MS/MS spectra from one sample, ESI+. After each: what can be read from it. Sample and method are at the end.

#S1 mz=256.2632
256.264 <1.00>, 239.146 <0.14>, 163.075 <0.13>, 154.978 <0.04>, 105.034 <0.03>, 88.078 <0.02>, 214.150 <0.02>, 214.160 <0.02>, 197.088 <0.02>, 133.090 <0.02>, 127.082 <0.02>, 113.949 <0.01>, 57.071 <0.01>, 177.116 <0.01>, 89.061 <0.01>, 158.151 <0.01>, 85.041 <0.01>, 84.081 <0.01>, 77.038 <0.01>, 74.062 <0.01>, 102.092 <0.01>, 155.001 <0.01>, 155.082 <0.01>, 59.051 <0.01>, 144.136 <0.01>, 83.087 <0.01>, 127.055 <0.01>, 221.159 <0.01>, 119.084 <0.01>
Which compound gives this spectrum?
Ion formula probably C16H34NO+. RT 2.4 min.

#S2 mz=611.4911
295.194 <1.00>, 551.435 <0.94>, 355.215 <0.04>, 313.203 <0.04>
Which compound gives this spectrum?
Formula candidates: C35H68N2O4P+, score 0.54. The first would be C35H67N2O4P as [M+H]+. Under C35H68N2O4P+: fragment formulas: 551.435 C32H60N2O3P+, 355.215 C18H32N2O3P+. RT 2.2 min.

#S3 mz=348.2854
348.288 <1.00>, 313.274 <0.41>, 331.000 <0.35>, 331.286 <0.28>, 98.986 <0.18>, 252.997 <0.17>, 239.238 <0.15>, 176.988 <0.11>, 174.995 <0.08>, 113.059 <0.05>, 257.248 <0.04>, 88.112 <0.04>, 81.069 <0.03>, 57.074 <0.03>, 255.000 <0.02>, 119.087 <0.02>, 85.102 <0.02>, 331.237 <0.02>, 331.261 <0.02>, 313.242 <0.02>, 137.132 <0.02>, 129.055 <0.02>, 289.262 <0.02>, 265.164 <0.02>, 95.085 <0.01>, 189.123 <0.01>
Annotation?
Ion formula probably C20H39NNaO2+. This ion alone may not settle the call. RT 2.5 min.

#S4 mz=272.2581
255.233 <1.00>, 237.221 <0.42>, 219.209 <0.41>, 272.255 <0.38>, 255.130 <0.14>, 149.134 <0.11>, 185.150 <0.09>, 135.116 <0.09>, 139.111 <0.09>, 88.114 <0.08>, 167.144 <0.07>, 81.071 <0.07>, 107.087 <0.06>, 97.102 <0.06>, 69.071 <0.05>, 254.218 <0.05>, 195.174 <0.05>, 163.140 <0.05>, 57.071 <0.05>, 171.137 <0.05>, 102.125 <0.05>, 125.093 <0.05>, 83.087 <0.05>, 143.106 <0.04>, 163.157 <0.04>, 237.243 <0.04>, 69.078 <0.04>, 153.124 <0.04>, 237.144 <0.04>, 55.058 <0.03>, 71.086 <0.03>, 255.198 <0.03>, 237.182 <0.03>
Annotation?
Ion formula probably C16H34NO2+. This ion alone may not settle the call. (p = 0.87). RT 2.4 min.
Fragment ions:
- 255.233 C16H31O2+ (NH3 lost)
- 237.221 C16H29O+ (H2O + NH3 lost)
- 195.174 C13H23O+ (C3H11NO lost)
- 143.106 C8H15O2+
- 139.111 C9H15O+
- 97.102 C7H13+
- 83.087 C6H11+

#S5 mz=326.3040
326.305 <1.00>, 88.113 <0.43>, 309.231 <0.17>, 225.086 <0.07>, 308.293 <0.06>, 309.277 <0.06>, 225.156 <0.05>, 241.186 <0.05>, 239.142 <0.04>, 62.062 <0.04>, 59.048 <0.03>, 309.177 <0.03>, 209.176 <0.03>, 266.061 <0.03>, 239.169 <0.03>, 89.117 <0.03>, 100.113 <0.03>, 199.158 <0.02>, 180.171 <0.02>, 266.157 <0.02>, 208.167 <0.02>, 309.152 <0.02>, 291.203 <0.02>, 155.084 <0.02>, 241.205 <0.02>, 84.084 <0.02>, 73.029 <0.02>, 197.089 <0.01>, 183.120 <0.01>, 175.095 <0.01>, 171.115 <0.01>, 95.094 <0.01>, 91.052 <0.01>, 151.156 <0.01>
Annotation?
Ion C20H40NO2+, likely [M+H]+ of C20H39NO2; structure open. RT 2.5 min.

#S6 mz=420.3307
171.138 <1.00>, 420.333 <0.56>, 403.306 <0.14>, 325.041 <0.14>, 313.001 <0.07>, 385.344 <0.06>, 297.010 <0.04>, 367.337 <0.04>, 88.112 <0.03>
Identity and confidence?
Neutral losses: NH3 to 403.306. Formula candidates: C22H46NO6+, score 0.37. RT 2.3 min.

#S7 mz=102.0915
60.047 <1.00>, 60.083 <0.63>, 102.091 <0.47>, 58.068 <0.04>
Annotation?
Ion formula probably C5H12NO+. RT 2.3 min.

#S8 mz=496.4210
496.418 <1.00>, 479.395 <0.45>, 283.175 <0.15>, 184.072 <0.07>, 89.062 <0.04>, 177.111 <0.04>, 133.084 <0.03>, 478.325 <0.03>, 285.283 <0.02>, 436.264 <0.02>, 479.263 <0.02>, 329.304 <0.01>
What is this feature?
Ion C26H58NO7+, likely [M+NH4]+ of C26H54O7; structure open. Likely class: Organooxygen compounds. This scan alone may not settle the call. (p = 0.92). RT 2.6 min.
Fragment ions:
- 496.418 C26H58NO7+ precursor
- 479.395 C26H55O7+ (NH3 lost)
- 283.175 C12H27O7+
Structure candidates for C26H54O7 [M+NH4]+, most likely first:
- 3,6,9,12,15,18-Hexaoxadotriacontan-1-ol, CCCCCCCCCCCCCCOCCOCCOCCOCCOCCOCCO (0.30)
- CCCCCCCCCCCCC(C)OCCOCCOCCOCCOCCOCCO (in silico) (0.06)
- none of these (0.64)

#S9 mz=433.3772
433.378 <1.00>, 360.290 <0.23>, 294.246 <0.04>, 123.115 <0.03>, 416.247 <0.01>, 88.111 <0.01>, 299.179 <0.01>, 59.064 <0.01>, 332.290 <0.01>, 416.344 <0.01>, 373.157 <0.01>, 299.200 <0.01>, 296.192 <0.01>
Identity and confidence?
Formula candidates: C27H49N2O2+, score 0.13. RT 2.6 min.

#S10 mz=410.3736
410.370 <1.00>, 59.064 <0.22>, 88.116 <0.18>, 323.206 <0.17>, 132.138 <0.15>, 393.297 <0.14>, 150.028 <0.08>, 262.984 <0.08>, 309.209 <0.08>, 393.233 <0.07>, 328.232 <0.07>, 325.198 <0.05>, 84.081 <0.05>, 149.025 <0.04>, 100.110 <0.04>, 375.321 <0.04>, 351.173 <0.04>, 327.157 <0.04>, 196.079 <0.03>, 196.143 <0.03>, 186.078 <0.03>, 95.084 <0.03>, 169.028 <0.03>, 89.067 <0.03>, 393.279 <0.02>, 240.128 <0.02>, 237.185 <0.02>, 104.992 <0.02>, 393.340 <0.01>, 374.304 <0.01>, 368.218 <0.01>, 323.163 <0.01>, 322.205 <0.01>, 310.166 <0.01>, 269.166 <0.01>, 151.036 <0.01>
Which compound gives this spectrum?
Small ions: 132.138 C7H18NO+, 84.081 C5H10N+. Possible markers: 84.081 (lysine or pipecolate immonium). RT 2.4 min.

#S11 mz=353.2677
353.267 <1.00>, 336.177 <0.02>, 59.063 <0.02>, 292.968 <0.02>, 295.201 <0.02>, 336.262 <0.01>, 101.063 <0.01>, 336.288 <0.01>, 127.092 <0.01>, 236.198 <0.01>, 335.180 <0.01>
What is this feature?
Ion formula probably C19H38NaO4+. This ion alone may not settle the call. RT 2.5 min.

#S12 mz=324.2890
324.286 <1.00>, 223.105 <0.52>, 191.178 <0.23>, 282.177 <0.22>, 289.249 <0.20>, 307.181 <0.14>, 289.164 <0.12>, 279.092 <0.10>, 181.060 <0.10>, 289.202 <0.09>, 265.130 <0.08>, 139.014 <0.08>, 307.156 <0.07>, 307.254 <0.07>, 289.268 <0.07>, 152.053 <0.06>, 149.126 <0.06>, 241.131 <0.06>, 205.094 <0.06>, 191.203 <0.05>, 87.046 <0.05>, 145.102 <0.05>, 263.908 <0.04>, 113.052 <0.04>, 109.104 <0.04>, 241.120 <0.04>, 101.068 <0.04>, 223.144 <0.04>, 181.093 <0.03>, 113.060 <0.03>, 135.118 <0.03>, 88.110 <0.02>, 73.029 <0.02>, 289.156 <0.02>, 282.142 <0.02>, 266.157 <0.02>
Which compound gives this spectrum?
Small ions: 135.118 C10H15+, 113.060 C6H9O2+. RT 2.2 min.

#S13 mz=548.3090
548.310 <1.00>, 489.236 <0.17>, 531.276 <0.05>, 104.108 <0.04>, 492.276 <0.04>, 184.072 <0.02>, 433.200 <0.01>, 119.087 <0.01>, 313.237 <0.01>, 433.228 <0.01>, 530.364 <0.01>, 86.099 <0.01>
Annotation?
Neutral losses: C3H9N to 489.236. Small ions: 104.108 C5H14NO+. Possible markers: 104.108 (choline). RT 2.0 min.

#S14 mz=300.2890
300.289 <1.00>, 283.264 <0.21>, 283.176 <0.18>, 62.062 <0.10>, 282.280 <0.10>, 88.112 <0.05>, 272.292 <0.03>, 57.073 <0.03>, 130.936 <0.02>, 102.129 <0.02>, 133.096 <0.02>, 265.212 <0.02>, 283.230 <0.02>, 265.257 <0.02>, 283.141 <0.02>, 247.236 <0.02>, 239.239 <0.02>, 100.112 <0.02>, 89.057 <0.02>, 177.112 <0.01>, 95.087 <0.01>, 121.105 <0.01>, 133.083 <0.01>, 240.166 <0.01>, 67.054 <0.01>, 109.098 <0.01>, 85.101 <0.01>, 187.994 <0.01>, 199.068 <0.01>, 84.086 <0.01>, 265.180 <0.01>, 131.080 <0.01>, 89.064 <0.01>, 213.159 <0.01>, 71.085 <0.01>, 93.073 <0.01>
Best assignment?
Tentatively Palmitoylethanolamide, CCCCCCCCCCCCCCCC(=O)NCCO or a related isomer (C18H37NO2, [M+H]+). RT 2.3 min.

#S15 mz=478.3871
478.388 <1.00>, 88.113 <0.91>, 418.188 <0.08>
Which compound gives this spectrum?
Ion formula probably C29H52NO4+. (p = 0.55). RT 2.4 min.
Fragment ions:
- 478.388 C29H52NO4+ precursor
- 88.113 C5H14N+

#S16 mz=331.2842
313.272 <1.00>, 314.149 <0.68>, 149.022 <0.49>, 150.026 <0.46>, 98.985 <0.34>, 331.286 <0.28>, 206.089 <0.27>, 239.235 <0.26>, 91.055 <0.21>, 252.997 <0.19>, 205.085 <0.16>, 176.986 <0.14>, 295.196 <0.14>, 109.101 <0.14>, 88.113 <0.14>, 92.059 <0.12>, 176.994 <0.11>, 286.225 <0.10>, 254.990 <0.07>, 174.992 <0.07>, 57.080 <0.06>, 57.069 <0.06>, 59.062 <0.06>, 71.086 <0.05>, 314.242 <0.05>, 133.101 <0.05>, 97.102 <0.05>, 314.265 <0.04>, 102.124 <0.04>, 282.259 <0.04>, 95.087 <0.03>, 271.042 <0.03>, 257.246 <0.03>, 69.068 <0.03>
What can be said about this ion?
Tentatively the lipid MG 16:0 (C19H38O4, [M+H]+). Much of the strong signal is not assigned to this ion. RT 2.5 min.

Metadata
Source: Mus musculus
Genotype: db/m
Health: control
Material: retina
Enos background: +/+
Dataset: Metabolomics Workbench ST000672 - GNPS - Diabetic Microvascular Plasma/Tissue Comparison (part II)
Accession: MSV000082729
